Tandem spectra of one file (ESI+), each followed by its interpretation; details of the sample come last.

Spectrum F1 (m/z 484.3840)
strong [> 15 %]: 57.0703 [C4H9+],71.0858 [C5H11+],85.1012 [C6H13+],89.0596 [C4H9O2+],133.0858 [C6H13O3+]. weak [≤ 15 %]: 69.0701,73.0649 [C4H9O+],83.0855 [C6H11+],87.0439,95.0855,97.1012,107.0702,117.0909,141.1636,177.1122 [C8H17O4+],185.1893,229.2163 [C14H29O2+],273.2429,327.2010 [C14H31O8+],467.3596.
Assignment: [M+NH4]+ of C24H50O8; a weak lead is CCCCCCCCCCOCCOCCOCCOCCOCCOCCOCCO or something close to it. Class: Organooxygen compounds. Elutes at 379 s.
Candidates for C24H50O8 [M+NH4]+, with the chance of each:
- CCCCCCCCCCOCCOCCOCCOCCOCCOCCOCCO (0.68)
- none of these (0.32)

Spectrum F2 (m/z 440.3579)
strong [> 15 %]: 57.0703 [C4H9+],71.0857 [C5H11+],85.1012 [C6H13+],89.0596 [C4H9O2+],133.0857 [C6H13O3+]. weak [≤ 15 %]: 69.0701,73.0651 [C4H9O+],81.0700,83.0856 [C6H11+],87.0440,97.1013,99.1166,107.0702,117.0907,141.1636,177.1119 [C8H17O4+],185.1900,229.2161 [C14H29O2+],283.1749 [C12H27O7+],423.3309 [C22H47O7+ loss of NH3].
Assignment: [M+NH4]+ of C22H46O7; a weak lead is CCCCCCCCCCOCCOCCOCCOCCOCCOCCO or something close to it. Class: Organooxygen compounds. Elutes at 379 s.
Candidates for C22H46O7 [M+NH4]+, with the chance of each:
- CCCCCCCCCCOCCOCCOCCOCCOCCOCCO (0.64)
- CC(C)CCCCCCCOCCOCCOCCOCCOCCOCCO (0.06)
- none of these (0.30)

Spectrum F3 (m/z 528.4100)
strong [> 15 %]: 57.0703 [C4H9+],71.0857 [C5H11+],85.1012 [C6H13+],89.0596 [C4H9O2+],133.0858 [C6H13O3+]. weak [≤ 15 %]: 55.0547,69.0700,71.0493,73.0650 [C4H9O+],81.0701 [C6H9+],83.0857 [C6H11+],87.0441 [C4H7O2+],93.0696 [C7H9+],95.0855,97.1011,99.0440 [C5H7O2+],99.1167 [C7H15+],109.1013,111.0800,117.0908 [C6H13O2+],119.0853 [C9H11+],125.0959,141.1640 [C10H21+],177.1123 [C8H17O4+],185.1900,399.6708,406.2280,511.3742.
Assignment: [M+NH4]+ of C26H54O9; a weak lead is CCCCCCCCCCOCCOCCOCCOCCOCCOCCOCCOCCO or something close to it. Class: Organooxygen compounds. Elutes at 380 s.
Candidates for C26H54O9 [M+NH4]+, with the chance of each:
- CCCCCCCCCCOCCOCCOCCOCCOCCOCCOCCOCCO (0.70)
- none of these (0.30)

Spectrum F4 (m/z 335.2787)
strong [> 15 %]: 57.0703 [C4H9+],71.0857 [C5H11+],85.1012 [C6H13+],89.0597,133.0858. weak [≤ 15 %]: 67.0545,69.0701,73.0650 [C4H9O+],81.0699 [C6H9+],83.0855 [C6H11+],93.0697,95.0855,99.1167,107.0702 [C4H11O3+],107.0854,109.1011,119.0853,121.1009,145.1011,151.0963,177.1123,195.1222 [C8H19O5+].
Assignment: [M+H]+ of C18H38O5; a weak lead is 2-[2-[2-(2-decoxyethoxy)ethoxy]ethoxy]ethanol, CCCCCCCCCCOCCOCCOCCOCCO or something close to it. Class: Organooxygen compounds. Elutes at 380 s.
Candidates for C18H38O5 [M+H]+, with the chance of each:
- 2-[2-[2-(2-decoxyethoxy)ethoxy]ethoxy]ethanol, CCCCCCCCCCOCCOCCOCCOCCO (0.69)
- none of these (0.31)

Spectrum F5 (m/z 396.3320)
strong [> 15 %]: 57.0703 [C4H9+],71.0857 [C5H11+],85.1012 [C6H13+],89.0596 [C4H9O2+],133.0858 [C6H13O3+],379.3034. weak [≤ 15 %]: 55.0547,67.0545 [C5H7+],69.0701 [C5H9+],73.0651 [C4H9O+],79.0542,81.0700 [C6H9+],83.0856 [C6H11+],93.0696,97.0646,97.1010,99.1165,107.0702 [C4H11O3+],107.0854 [C8H11+],109.1010 [C8H13+],121.1014,125.0961,141.1640,151.0971,177.1118 [C8H17O4+],229.2163,239.1488 [C10H23O6+],340.1539.
Assignment: [M+NH4]+ of C20H42O6; a weak lead is 2-[2-[2-[2-(2-decoxyethoxy)ethoxy]ethoxy]ethoxy]ethanol, CCCCCCCCCCOCCOCCOCCOCCOCCO or something close to it. Class: Organooxygen compounds. Elutes at 380 s.
Candidates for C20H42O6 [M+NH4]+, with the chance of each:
- 2-[2-[2-[2-(2-decoxyethoxy)ethoxy]ethoxy]ethoxy]ethanol, CCCCCCCCCCOCCOCCOCCOCCOCCO (0.51)
- CCCCC(C)CCCCOCCOCCOCCOCCOCCO (0.06)
- CCCCCCC(C)CCOCCOCCOCCOCCOCCO (0.05)
- CC(C)CCCCCCCOCCOCCOCCOCCOCCO (0.04)
- CCCCCC(C)CCCOCCOCCOCCOCCOCCO (0.04)
- none of these (0.30)

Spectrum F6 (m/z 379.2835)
strong [> 15 %]: 57.0703 [C4H9+],71.0857 [C5H11+],81.0699 [C6H9+],85.1011 [C6H13+],89.0596,93.0698 [C7H9+],95.0855 [C7H11+],119.0856 [C9H11+],121.1011 [C9H13+],133.0858,287.2361 [C20H31O+ loss of C3H8O3],379.2840 [C23H39O4+ precursor]. weak [≤ 15 %]: 67.0545 [C5H7+],69.0702 [C5H9+],79.0543 [C6H7+],83.0856 [C6H11+],97.0646 [C6H9O+],105.0698 [C8H9+],107.0854 [C8H11+],109.1010 [C8H13+],133.1009 [C10H13+],135.1168 [C10H15+],147.1167 [C11H15+],161.1326 [C12H17+],163.1480 [C12H19+],175.1482 [C13H19+],189.1634 [C14H21+],269.2263 [C20H29+].
Assignment: Ion C23H39O4+, likely [M+H]+ of C23H38O4; structure open. Elutes at 381 s.

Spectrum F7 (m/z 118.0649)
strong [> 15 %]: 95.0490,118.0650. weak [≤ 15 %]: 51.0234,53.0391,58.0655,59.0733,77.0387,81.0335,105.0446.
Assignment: Tentative composition C8H8N+. Elutes at 383 s.

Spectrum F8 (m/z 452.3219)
strong [> 15 %]: 57.0703 [C4H9+ (piece *CCCC)],89.0597 [C4H9O2+],101.0960 [C6H13O+ (piece *CCOCCCC)],107.0701 [C4H11O3+],111.0439 [C6H7O2+],145.1221 [C8H17O2+ (piece *CCOCCOCCCC)],155.0701 [C8H11O3+],157.0858 [C8H13O3+],163.1327 [C8H19O3+ (piece *OCCOCCOCCCC)],173.0805 [C8H13O4+],217.1068 [C10H17O5+],255.1591,317.1954. weak [≤ 15 %]: 55.0546 [C4H7+],67.0546,73.0650,83.0493,83.0854 [C6H11+],95.0855,113.0598,119.0850,121.1008,129.0543 [C6H9O3+],199.0955,261.1327,273.1696,294.1613.
Assignment: [M+NH4]+ of C22H42O8, probably Bis[2-(2-butoxyethoxy)ethyl] hexandioate, CCCCOCCOCCOC(=O)CCCCC(=O)OCCOCCOCCCC. Elutes at 385 s.
Candidates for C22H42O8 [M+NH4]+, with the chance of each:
- Bis[2-(2-butoxyethoxy)ethyl] hexandioate, CCCCOCCOCCOC(=O)CCCCC(=O)OCCOCCOCCCC (0.71)
- bis[2-(2-butoxyethoxy)ethyl] 2-propylpropanedioate, CCCCOCCOCCOC(=O)C(CCC)C(=O)OCCOCCOCCCC (0.03)
- none of these (0.26)

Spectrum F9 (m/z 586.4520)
strong [> 15 %]: 57.0703 [C4H9+],71.0858 [C5H11+],85.1012 [C6H13+],89.0597 [C4H9O2+],133.0858 [C6H13O3+]. weak [≤ 15 %]: 73.0650 [C4H9O+],83.0855 [C6H11+],87.0440 [C4H7O2+],97.1012 [C7H13+],99.1168 [C7H15+],113.1326,117.0908 [C6H13O2+],131.0702,155.1791 [C11H23+],177.1120 [C8H17O4+],221.1384,243.2310,287.2590,371.2288,415.2564.
Assignment: [M+NH4]+ of C29H60O10; a weak lead is CCCCCCCCCCCOCCOCCOCCOCCOCCOCCOCCOCCOCCO or something close to it. Class: Organooxygen compounds. Elutes at 386 s.
Candidates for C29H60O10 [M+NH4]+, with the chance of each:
- CCCCCCCCCCCOCCOCCOCCOCCOCCOCCOCCOCCOCCO (0.62)
- none of these (0.38)

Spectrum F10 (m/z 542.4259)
strong [> 15 %]: 57.0703 [C4H9+],71.0857 [C5H11+],85.1012 [C6H13+],89.0596 [C4H9O2+],133.0858 [C6H13O3+],177.1120 [C8H17O4+]. weak [≤ 15 %]: 69.0701,73.0649 [C4H9O+],83.0855 [C6H11+],87.0441 [C4H7O2+],97.1010 [C7H13+],99.1165 [C7H15+],107.0700 [C4H11O3+],113.1326,117.0909,155.1792,175.0964,221.1380,243.2323,327.2007,371.2267 [C16H35O9+],525.3973.
Assignment: [M+NH4]+ of C27H56O9; a weak lead is CCCCCCCCCCCOCCOCCOCCOCCOCCOCCOCCOCCO or something close to it. Class: Organooxygen compounds. Elutes at 386 s.
Candidates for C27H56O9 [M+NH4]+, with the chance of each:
- CCCCCCCCCCCOCCOCCOCCOCCOCCOCCOCCOCCO (0.60)
- none of these (0.40)

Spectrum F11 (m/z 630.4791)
strong [> 15 %]: 57.0703 [C4H9+],71.0857 [C5H11+],85.1012 [C6H13+],89.0596 [C4H9O2+],133.0857 [C6H13O3+],177.1119 [C8H17O4+]. weak [≤ 15 %]: 73.0649 [C4H9O+],81.0699,83.0855 [C6H11+],87.0440 [C4H7O2+],95.0851,97.1008 [C7H13+],99.1166 [C7H15+],117.0908 [C6H13O2+],131.0697,155.1790 [C11H23+],161.0956,164.0649,183.9014,221.1393,283.1743,287.2581,441.0915,482.1766,554.4255.
Assignment: [M+NH4]+ of C31H64O11; a weak lead is CCCCCCCCCCCOCCOCCOCCOCCOCCOCCOCCOCCOCCOCCO or something close to it. Class: Organooxygen compounds. Elutes at 387 s.
Candidates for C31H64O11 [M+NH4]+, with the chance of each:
- CCCCCCCCCCCOCCOCCOCCOCCOCCOCCOCCOCCOCCOCCO (0.60)
- none of these (0.40)

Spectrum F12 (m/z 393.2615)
strong [> 15 %]: 57.0703 [C4H9+],71.0857 [C5H11+],85.1012 [C6H13+],89.0597,393.2606 [C21H38NaO5+ precursor]. weak [≤ 15 %]: 55.0546 [C4H7+],67.0545 [C5H7+],69.0700 [C5H9+],79.0541,81.0698 [C6H9+],83.0856 [C6H11+],93.0697 [C7H9+],95.0853 [C7H11+],97.0643 [C6H9O+],97.1012 [C7H13+],99.0439 [C5H7O2+],99.0808,99.1165 [C7H15+],107.0851 [C8H11+],109.1008 [C8H13+],119.0858 [C9H11+],133.0858,145.1008,157.1011 [C12H13+],173.1318,177.1121,239.1484,269.1280.
Assignment: Ion C21H38NaO5+, likely [M+Na]+ of C21H38O5; structure open. Elutes at 387 s.

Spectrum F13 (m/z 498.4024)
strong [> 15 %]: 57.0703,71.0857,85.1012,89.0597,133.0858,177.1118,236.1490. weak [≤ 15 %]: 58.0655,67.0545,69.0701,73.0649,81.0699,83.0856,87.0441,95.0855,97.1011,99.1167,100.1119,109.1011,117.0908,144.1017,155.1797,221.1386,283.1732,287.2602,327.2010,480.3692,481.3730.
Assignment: Low-mass fragments fit 155.1797 C11H23+, 133.0858 C6H13O3+, 99.1167 C7H15+, 97.1011 C7H13+, 95.0855 C7H11+, 89.0597 C4H9O2+, 85.1012 C6H13+, 83.0856 C6H11+, 71.0857 C5H11+. Often a marker: 133.0858 (polyethylene glycol unit), 89.0597 (polyethylene glycol unit); isomers are possible. No formula scored well. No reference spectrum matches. Elutes at 388 s.

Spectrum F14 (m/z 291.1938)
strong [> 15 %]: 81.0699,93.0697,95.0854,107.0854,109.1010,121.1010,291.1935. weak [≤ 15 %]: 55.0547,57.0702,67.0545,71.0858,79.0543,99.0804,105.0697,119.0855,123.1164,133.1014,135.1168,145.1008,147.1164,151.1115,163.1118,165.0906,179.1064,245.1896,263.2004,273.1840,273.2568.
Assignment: Neutral losses: H2O to 273.1840. Low-mass fragments fit 163.1118 C11H15O+, 151.1115 C10H15O+, 147.1164 C11H15+, 145.1008 C11H13+, 135.1168 C10H15+, 133.1014 C10H13+, 123.1164 C9H15+, 121.1010 C9H13+, 119.0855 C9H11+, 109.1010 C8H13+, 107.0854 C8H11+, 105.0697 C8H9+, 99.0804 C6H11O+, 95.0854 C7H11+, 93.0697 C7H9+, 81.0699 C6H9+, 79.0543 C6H7+, 71.0858 C5H11+, 67.0545 C5H7+, 57.0702 C4H9+. No formula scored well. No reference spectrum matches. Elutes at 388 s.

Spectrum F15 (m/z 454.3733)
strong [> 15 %]: 57.0703 [C4H9+],71.0857 [C5H11+],85.1012 [C6H13+],89.0596 [C4H9O2+],133.0857 [C6H13O3+]. weak [≤ 15 %]: 55.0546,67.0545,69.0701 [C5H9+],73.0651,81.0698,83.0856 [C6H11+],87.0439,93.0697,95.0854 [C7H11+],97.1011 [C7H13+],99.1169 [C7H15+],107.0703,107.0854,109.1010 [C8H13+],117.0911,155.1787,177.1118 [C8H17O4+],239.1496 [C10H23O6+],243.2313 [C15H31O2+],280.2051,283.1753 [C12H27O7+],437.3460 [C23H49O7+ loss of NH3].
Assignment: [M+NH4]+ of C23H48O7; a weak lead is CCCCCCCCCCCOCCOCCOCCOCCOCCOCCO or something close to it. Class: Organooxygen compounds. Elutes at 389 s.
Candidates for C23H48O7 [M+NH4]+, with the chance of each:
- CCCCCCCCCCCOCCOCCOCCOCCOCCOCCO (0.65)
- none of these (0.35)

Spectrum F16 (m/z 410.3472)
strong [> 15 %]: 57.0703 [C4H9+],71.0857 [C5H11+],85.1012 [C6H13+],89.0597,133.0858,239.1488 [C10H23O6+],393.3204 [C21H45O6+ loss of NH3]. weak [≤ 15 %]: 55.0546,73.0651,81.0699,83.0857 [C6H11+],87.0443,95.0852,97.1011 [C7H13+],99.1167 [C7H15+],107.0700,107.0855,109.1009,111.1169,125.0597,151.0962,154.1811,155.1793 [C11H23+],177.1116,195.1225 [C8H19O5+],210.1179,243.2326,269.1286.
Assignment: [M+NH4]+ of C21H44O6; a weak lead is 2-[2-[2-[2-(2-undecoxyethoxy)ethoxy]ethoxy]ethoxy]ethanol, CCCCCCCCCCCOCCOCCOCCOCCOCCO or something close to it. Class: Organooxygen compounds. Elutes at 390 s.
Candidates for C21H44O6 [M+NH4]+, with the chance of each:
- 2-[2-[2-[2-(2-undecoxyethoxy)ethoxy]ethoxy]ethoxy]ethanol, CCCCCCCCCCCOCCOCCOCCOCCOCCO (0.56)
- CC(C)CCCCCCCCOCCOCCOCCOCCOCCO (0.06)
- CCCCCCCC(C)CCOCCOCCOCCOCCOCCO (0.05)
- CCC(C)CCCCCCCOCCOCCOCCOCCOCCO (0.05)
- none of these (0.28)

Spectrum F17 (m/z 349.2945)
strong [> 15 %]: 57.0703 [C4H9+],71.0857 [C5H11+],85.1012 [C6H13+],89.0597,133.0858,195.1224 [C8H19O5+]. weak [≤ 15 %]: 69.0701 [C5H9+],73.0650,81.0701 [C6H9+],83.0856 [C6H11+],93.0699,95.0854 [C7H11+],97.1012 [C7H13+],99.0800,99.1167 [C7H15+],105.0695,107.0702 [C4H11O3+],107.0855,109.1012,121.1010,135.1163,139.1110,147.1162,151.0965 [C6H15O4+],155.1783,177.1123,331.2625,349.2977 [C19H41O5+ precursor].
Assignment: Likely 2-[2-[2-(2-undecoxyethoxy)ethoxy]ethoxy]ethanol, CCCCCCCCCCCOCCOCCOCCOCCO or a close isomer (C19H40O5, [M+H]+). Class: Organooxygen compounds. Elutes at 390 s.
Candidates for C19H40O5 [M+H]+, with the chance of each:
- 2-[2-[2-(2-undecoxyethoxy)ethoxy]ethoxy]ethanol, CCCCCCCCCCCOCCOCCOCCOCCO (0.71)
- none of these (0.29)

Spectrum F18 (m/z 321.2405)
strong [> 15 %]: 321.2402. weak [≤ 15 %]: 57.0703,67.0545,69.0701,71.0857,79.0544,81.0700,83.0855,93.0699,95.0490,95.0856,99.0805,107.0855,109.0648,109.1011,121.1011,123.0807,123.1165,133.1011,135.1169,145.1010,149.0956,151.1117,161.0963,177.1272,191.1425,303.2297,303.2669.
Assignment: Neutral losses: H2O to 303.2297. Low-mass fragments fit 151.1117 C10H15O+, 149.0956 C10H13O+, 145.1010 C11H13+, 133.1011 C10H13+, 123.1165 C9H15+, 121.1011 C9H13+, 109.1011 C8H13+, 109.0648 C7H9O+, 107.0855 C8H11+, 99.0805 C6H11O+, 95.0856 C7H11+, 95.0490 C6H7O+, 93.0699 C7H9+, 83.0855 C6H11+, 81.0700 C6H9+, 79.0544 C6H7+, 71.0857 C5H11+, 69.0701 C5H9+, 67.0545 C5H7+, 57.0703 C4H9+. No formula scored well. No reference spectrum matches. Elutes at 391 s.

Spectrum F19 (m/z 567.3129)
strong [> 15 %]: 97.1011 [C7H13+],125.0959 [C8H13O+],189.1116 [C9H17O4+],211.0940 [C9H16NaO4+],227.1274 [C12H19O4+],379.2088 [C19H32NaO6+],567.3115 [C28H48NaO10+ precursor]. weak [≤ 15 %]: 55.0547 [C4H7+],57.0702 [C4H9+],67.0544 [C5H7+],69.0336 [C4H5O+],69.0703 [C5H9+],71.0855 [C5H11+],80.9035,81.0701 [C6H9+],83.0856 [C6H11+],85.1011 [C6H13+],95.0854 [C7H11+],107.0853 [C8H11+],109.1008 [C8H13+],113.0959 [C7H13O+],119.0512,121.1015 [C9H13+],153.0908 [C9H13O2+],357.2268 [C19H33O6+],365.9899,437.2126,531.4833.
Assignment: Tentative composition C28H48NaO10+. Elutes at 393 s.

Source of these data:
Source given for the study: environmental samples
Acquired on: Q Exactive
Method: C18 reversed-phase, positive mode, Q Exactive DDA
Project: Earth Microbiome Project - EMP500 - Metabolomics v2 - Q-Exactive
